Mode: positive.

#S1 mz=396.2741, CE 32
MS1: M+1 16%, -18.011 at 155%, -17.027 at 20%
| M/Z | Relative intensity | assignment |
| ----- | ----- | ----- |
| 62.060 | 100 | C2H8NO+ |
| 72.045 | 18 | C3H6NO+ |
| 81.070 | 18 | C6H9+ |
| 84.082 | 18 |  |
| 156.120 | 19 |  |
| 172.817 | 17 |  |
| 205.085 | 21 | C12H13O3+ |
| 299.201 | 47 | C20H27O2+ (C2H11NO3 lost) |
| 317.209 | 33 |  |
| 378.260 | 89 |  |
Assignment: [M+H]+ of C22H37NO5; best candidate, uncertain: Prostaglandin H2-ethanolamine, CCCCCC(O)C=CC1C2CC(OO2)C1CC=CCCCC(=O)NCCO. It comes off at 606 s.
Ranked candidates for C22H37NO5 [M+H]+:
Prostaglandin H2-ethanolamine, CCCCCC(O)C=CC1C2CC(OO2)C1CC=CCCCC(=O)NCCO (60%)
other (40%)

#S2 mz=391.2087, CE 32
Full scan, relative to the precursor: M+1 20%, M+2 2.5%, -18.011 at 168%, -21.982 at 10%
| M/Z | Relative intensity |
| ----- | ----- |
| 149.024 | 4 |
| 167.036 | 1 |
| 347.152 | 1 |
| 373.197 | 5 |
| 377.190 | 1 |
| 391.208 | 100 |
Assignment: Ion formula C20H32NaO6+; adduct and structure open. This scan alone may not settle the call. It comes off at 606 s.

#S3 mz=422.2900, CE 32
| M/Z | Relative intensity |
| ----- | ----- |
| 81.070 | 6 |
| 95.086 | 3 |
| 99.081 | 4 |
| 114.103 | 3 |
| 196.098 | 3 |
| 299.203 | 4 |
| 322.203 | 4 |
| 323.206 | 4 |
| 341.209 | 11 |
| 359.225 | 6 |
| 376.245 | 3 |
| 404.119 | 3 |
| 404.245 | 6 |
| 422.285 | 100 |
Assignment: Small ions: 99.081 C6H11O+, 95.086 C7H11+, 81.070 C6H9+. The spectrum may be mixed. It comes off at 608 s.

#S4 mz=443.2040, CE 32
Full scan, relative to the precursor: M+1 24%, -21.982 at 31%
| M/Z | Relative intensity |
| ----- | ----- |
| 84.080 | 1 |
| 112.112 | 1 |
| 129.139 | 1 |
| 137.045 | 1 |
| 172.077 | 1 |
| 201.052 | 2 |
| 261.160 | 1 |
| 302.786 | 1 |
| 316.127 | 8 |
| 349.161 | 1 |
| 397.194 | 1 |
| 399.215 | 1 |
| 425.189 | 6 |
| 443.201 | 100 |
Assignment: Small ions: 129.139 C7H17N2+, 112.112 C7H14N+, 84.080 C5H10N+. It comes off at 609 s.

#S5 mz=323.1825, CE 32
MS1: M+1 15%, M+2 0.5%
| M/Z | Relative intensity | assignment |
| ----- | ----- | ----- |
| 250.177 | 3 |  |
| 269.155 | 3 |  |
| 305.173 | 27 | C16H26NaO4+ (H2O lost) |
| 323.184 | 100 | C16H28NaO5+ (precursor) |
Assignment: Ion formula probably C16H28NaO5+. It comes off at 607 s.

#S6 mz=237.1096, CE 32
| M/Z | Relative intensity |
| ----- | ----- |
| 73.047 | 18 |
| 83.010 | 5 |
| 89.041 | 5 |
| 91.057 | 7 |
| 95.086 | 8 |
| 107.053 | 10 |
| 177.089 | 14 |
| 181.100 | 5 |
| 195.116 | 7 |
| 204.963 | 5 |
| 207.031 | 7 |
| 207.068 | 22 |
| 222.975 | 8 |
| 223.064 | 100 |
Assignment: Reads as siloxane background ion. The spectrum may be mixed. It comes off at 611 s.

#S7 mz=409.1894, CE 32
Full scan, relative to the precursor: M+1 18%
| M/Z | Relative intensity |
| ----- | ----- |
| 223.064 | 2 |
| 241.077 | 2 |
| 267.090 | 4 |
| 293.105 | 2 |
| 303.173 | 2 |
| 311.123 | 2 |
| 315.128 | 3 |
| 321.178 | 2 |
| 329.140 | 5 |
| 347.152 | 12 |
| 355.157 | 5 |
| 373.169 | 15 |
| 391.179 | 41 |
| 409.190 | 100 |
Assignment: Reads as metal adduct ion. It comes off at 606 s.

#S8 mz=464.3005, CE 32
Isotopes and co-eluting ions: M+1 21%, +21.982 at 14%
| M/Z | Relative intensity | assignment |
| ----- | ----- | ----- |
| 81.070 | 4 | C6H9+ |
| 119.072 | 2 |  |
| 132.080 | 2 | C9H10N+ |
| 165.079 | 3 | C9H11NO2+• |
| 176.144 | 2 | C12H18N+ |
| 222.149 | 5 | C13H20NO2+ |
| 233.141 | 2 | C14H19NO2+• |
| 237.099 | 2 | C12H15NO4+• |
| 302.212 | 2 | C19H28NO2+ |
| 348.217 | 10 | C20H30NO4+ |
| 364.178 | 5 |  |
| 418.298 | 3 |  |
| 446.283 | 5 |  |
| 464.299 | 100 | C26H42NO6+ (precursor) |
Assignment: Ion formula probably C26H42NO6+. It comes off at 613 s.

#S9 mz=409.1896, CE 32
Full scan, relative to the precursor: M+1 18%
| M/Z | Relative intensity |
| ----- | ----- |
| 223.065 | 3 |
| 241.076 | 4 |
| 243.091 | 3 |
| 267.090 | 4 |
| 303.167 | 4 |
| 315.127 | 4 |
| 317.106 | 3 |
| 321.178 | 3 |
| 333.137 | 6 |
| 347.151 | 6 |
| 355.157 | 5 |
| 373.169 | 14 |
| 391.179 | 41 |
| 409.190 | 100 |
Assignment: Reads as metal adduct ion. It comes off at 610 s.

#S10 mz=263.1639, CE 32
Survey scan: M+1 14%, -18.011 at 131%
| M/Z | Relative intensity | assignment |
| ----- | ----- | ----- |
| 81.070 | 22 | C6H9+ |
| 84.960 | 21 |  |
| 93.070 | 29 | C7H9+ |
| 95.086 | 30 | C7H11+ |
| 105.070 | 21 | C8H9+ |
| 107.086 | 27 | C8H11+ |
| 121.101 | 37 | C9H13+ |
| 133.101 | 21 | C10H13+ |
| 135.117 | 30 | C10H15+ |
| 174.900 | 18 |  |
| 207.113 | 26 |  |
| 217.160 | 26 |  |
| 221.130 | 29 |  |
| 245.151 | 100 |  |
Assignment: Ion formula C16H23O3+; adduct and structure open. It comes off at 607 s.
Ranked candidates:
CC1CCCC=CC2CC(O)CC2C(O)C=CC(=O)O1 as [M+H-H2O]+ (6%)
C=C1CCCC2(C)CC3(OC)OC(=O)C(C)=C3CC12 as [M+H]+ (4%)
other (90%)

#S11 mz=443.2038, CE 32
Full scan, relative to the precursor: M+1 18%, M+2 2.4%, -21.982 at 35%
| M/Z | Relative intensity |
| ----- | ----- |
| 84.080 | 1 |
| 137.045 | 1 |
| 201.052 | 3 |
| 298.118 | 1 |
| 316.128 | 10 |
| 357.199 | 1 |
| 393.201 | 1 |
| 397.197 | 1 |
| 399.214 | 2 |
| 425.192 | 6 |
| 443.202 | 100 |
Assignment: Neutral losses: CO2 to 399.214. Small ions: 84.080 C5H10N+. It comes off at 605 s.

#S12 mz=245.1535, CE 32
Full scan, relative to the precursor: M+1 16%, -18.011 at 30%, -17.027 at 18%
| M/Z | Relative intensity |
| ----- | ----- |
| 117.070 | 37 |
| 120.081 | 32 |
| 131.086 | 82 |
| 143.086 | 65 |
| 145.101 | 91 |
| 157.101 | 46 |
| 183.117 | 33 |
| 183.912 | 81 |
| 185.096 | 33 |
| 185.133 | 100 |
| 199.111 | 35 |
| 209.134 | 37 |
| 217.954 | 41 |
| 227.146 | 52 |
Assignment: Neutral losses: C2H6O to 199.111, C2H4O2 to 185.133. Small ions: 157.101 C12H13+, 145.101 C11H13+, 131.086 C10H11+, 117.070 C9H9+. It comes off at 608 s.

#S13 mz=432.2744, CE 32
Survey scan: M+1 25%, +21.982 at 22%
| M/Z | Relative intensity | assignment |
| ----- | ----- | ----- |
| 120.081 | 4 | C8H10N+ |
| 174.128 | 2 | C12H16N+ |
| 186.128 | 2 | C13H16N+ |
| 204.139 | 2 | C13H18NO+ |
| 207.126 | 3 | C12H17NO2+• |
| 220.133 | 8 | C13H18NO2+ |
| 232.133 | 2 | C14H18NO2+ |
| 233.140 | 2 |  |
| 246.150 | 2 | C15H20NO2+ |
| 260.204 | 7 |  |
| 305.198 | 5 | C18H27NO3+• |
| 386.263 | 4 |  |
| 414.264 | 2 | C25H36NO4+ (H2O lost) |
| 432.275 | 100 | C25H38NO5+ (precursor) |
Assignment: Ion formula probably C25H38NO5+. It comes off at 606 s.

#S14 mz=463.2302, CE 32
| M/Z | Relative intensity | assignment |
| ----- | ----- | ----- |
| 71.086 | 6 | C5H11+ |
| 84.044 | 6 |  |
| 99.080 | 6 | C6H11O+ |
| 130.050 | 8 |  |
| 185.096 | 11 | C13H13O+ |
| 203.107 | 9 | C13H15O2+ |
| 206.082 | 6 |  |
| 220.093 | 7 |  |
| 299.199 | 8 | C18H28NaO2+ |
| 334.239 | 19 |  |
| 357.204 | 21 | C20H30NaO4+ |
| 401.234 | 8 |  |
| 445.218 | 100 | C23H34NaO7+ (H2O lost) |
| 446.249 | 6 |  |
Assignment: C23H36NaO8+; most likely C23H36O8 as [M+Na]+. No structure assigned. The spectrum may be mixed. It comes off at 611 s.

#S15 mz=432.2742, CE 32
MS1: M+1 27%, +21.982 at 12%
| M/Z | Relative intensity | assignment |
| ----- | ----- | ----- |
| 120.080 | 4 | C8H10N+ |
| 204.137 | 2 |  |
| 207.125 | 3 | C12H17NO2+• |
| 218.118 | 1 | C13H16NO2+ |
| 220.133 | 9 | C13H18NO2+ |
| 232.133 | 3 | C14H18NO2+ |
| 233.141 | 2 | C14H19NO2+• |
| 246.150 | 3 |  |
| 247.158 | 1 | C15H21NO2+• |
| 260.202 | 7 |  |
| 305.198 | 4 | C18H27NO3+• |
| 306.208 | 2 |  |
| 386.267 | 4 |  |
| 432.274 | 100 | C25H38NO5+ (precursor) |
Assignment: Ion formula probably C25H38NO5+. It comes off at 611 s.

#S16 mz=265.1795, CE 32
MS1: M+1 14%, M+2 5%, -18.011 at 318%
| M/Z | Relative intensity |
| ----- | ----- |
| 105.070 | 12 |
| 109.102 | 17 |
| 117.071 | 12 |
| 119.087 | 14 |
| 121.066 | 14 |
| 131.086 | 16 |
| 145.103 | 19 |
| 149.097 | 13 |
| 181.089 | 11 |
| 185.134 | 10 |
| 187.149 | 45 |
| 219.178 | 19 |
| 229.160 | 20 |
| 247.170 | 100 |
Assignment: Neutral losses: H2O to 247.170. Small ions: 105.070 C8H9+. It comes off at 607 s.

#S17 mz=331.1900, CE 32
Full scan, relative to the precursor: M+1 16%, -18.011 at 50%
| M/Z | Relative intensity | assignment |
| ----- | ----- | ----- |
| 105.070 | 21 | C8H9+ |
| 129.070 | 26 | C10H9+ |
| 143.085 | 23 | C11H11+ |
| 155.087 | 26 |  |
| 157.102 | 28 | C12H13+ |
| 169.101 | 30 | C13H13+ |
| 173.096 | 20 | C12H13O+ |
| 185.096 | 26 | C13H13O+ |
| 199.112 | 36 | C14H15O+ |
| 211.112 | 40 | C15H15O+ |
| 277.160 | 23 |  |
| 295.169 | 59 | C20H23O2+ (2 H2O lost) |
| 313.178 | 99 |  |
| 331.190 | 100 | C20H27O4+ (precursor) |
Assignment: Ion formula C20H27O4+; adduct and structure open. It comes off at 610 s.
Ranked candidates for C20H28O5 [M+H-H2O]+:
CC#CCCC(O)C=CC1C(O)CC(=O)C1CC=CCCCC(=O)O (11%)
other (89%)

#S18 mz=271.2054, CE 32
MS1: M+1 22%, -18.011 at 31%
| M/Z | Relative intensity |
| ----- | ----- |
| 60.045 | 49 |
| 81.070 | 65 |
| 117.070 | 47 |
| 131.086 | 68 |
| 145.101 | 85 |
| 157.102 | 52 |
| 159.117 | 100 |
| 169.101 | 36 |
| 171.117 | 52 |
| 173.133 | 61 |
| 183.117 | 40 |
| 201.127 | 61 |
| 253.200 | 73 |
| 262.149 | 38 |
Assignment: Small ions: 171.117 C13H15+, 169.101 C13H13+, 159.117 C12H15+, 157.102 C12H13+, 145.101 C11H13+, 131.086 C10H11+, 117.070 C9H9+, 81.070 C6H9+, 60.045 C2H6NO+. It comes off at 612 s.

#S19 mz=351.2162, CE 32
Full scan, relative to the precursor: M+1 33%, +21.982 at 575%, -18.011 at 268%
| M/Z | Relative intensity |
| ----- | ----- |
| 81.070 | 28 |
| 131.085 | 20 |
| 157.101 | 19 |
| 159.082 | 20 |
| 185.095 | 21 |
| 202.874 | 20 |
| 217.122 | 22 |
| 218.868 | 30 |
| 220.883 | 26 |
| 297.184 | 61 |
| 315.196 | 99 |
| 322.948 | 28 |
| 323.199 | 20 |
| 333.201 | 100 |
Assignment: Ion formula C20H31O5+; adduct and structure open. This scan alone may not settle the call. It comes off at 609 s.

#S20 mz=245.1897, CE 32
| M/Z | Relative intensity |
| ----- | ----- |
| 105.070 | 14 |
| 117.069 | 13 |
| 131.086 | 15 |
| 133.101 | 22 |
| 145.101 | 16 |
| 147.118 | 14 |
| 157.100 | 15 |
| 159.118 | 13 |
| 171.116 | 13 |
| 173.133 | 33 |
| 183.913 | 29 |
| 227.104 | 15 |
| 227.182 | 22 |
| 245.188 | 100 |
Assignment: Small ions: 173.133 C13H17+, 145.101 C11H13+, 133.101 C10H13+, 131.086 C10H11+, 117.069 C9H9+, 105.070 C8H9+. The spectrum may be mixed. It comes off at 612 s.

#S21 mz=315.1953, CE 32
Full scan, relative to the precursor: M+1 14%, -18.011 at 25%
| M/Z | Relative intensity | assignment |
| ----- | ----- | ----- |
| 93.070 | 7 | C7H9+ |
| 131.086 | 7 | C10H11+ |
| 143.086 | 7 | C11H11+ |
| 145.102 | 7 | C11H13+ |
| 157.100 | 7 |  |
| 171.116 | 7 | C13H15+ |
| 185.097 | 9 | C13H13O+ |
| 199.111 | 11 |  |
| 201.126 | 8 |  |
| 213.128 | 9 | C15H17O+ |
| 231.136 | 7 |  |
| 279.174 | 12 | C20H23O+ (2 H2O lost) |
| 297.183 | 35 |  |
| 315.195 | 100 | C20H27O3+ (precursor) |
Assignment: Ion formula C20H27O3+; adduct and structure open. This scan alone may not settle the call. It comes off at 608 s.

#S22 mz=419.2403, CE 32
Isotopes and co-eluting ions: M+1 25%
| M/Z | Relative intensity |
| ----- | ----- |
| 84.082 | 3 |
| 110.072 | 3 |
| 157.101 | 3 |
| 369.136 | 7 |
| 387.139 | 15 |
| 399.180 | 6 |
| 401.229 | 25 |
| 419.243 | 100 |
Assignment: Small ions: 157.101 C12H13+, 110.072 C5H8N3+. It comes off at 611 s.

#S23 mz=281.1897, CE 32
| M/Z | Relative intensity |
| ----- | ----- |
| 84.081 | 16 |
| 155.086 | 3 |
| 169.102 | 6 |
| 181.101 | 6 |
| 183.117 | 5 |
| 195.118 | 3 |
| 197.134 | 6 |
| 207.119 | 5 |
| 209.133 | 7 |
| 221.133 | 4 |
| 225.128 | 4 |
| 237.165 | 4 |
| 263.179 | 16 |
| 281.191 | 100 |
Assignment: Neutral losses: H2O to 263.179. Small ions: 169.102 C13H13+. The spectrum may be mixed. It comes off at 609 s.

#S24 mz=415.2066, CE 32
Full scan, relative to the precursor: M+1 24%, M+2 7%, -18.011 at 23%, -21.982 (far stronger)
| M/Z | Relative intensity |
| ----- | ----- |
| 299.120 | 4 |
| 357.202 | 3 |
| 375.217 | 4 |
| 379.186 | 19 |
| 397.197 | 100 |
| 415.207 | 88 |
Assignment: Neutral losses: H2O to 397.197, 2 H2O to 379.186. It comes off at 612 s.

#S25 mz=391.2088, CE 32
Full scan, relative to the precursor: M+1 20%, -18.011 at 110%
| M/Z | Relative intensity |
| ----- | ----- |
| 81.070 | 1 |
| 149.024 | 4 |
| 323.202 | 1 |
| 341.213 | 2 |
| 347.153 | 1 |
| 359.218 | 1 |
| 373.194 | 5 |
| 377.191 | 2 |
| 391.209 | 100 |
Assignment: Ion formula probably C20H32NaO6+. This scan alone may not settle the call. It comes off at 610 s.

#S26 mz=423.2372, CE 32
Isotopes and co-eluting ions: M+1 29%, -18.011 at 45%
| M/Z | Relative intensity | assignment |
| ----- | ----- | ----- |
| 81.071 | 17 | C6H9+ |
| 93.069 | 22 | C7H9+ |
| 131.085 | 10 | C10H11+ |
| 159.082 | 11 |  |
| 299.201 | 16 | C20H27O2+ |
| 323.200 | 43 | C22H27O2+ |
| 341.210 | 100 | C22H29O3+ (CH6O4 lost) |
| 351.194 | 32 |  |
| 359.223 | 54 | C22H31O4+ (CH2O2 + H2O lost) |
| 369.204 | 33 |  |
| 377.234 | 15 | C22H33O5+ (CH2O2 lost) |
| 387.221 | 16 |  |
| 391.181 | 40 |  |
| 405.154 | 13 |  |
Assignment: C23H35O7+; most likely C23H34O7 as [M+H]+. No structure assigned. It comes off at 606 s.

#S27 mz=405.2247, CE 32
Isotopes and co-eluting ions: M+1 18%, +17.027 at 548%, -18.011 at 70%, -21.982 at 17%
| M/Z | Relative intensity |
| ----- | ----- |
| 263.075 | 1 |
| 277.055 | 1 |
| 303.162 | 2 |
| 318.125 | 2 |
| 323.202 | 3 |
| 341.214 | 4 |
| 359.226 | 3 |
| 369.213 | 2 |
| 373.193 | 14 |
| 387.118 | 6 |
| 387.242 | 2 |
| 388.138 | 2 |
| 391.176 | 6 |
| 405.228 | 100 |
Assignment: No confident match or formula. It comes off at 612 s.

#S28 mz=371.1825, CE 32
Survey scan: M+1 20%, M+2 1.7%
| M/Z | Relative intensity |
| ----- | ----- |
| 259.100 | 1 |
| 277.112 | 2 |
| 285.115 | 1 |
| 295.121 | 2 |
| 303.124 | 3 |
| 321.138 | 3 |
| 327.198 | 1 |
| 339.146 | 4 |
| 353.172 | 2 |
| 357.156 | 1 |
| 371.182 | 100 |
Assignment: Ion formula C20H28NaO5+; adduct and structure open. This scan alone may not settle the call. It comes off at 606 s.

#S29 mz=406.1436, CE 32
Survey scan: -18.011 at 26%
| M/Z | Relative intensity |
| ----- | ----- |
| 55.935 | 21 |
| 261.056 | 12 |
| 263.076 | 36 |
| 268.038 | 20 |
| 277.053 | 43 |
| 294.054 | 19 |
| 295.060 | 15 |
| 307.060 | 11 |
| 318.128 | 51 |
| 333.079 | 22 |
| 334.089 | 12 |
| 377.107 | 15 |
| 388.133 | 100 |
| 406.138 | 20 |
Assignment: Reads as metal adduct ion. It comes off at 612 s.

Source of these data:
Organism or sample type: Homo sapiens
Mass spectrometer: Thermo Q Exactive HF-X Orbitrap
Preparation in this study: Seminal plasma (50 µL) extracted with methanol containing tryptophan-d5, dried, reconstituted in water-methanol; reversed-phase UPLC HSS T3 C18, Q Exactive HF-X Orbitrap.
Material: seminal plasma
Clinical group: normal semen quality
Birth outcome: Live birth
Run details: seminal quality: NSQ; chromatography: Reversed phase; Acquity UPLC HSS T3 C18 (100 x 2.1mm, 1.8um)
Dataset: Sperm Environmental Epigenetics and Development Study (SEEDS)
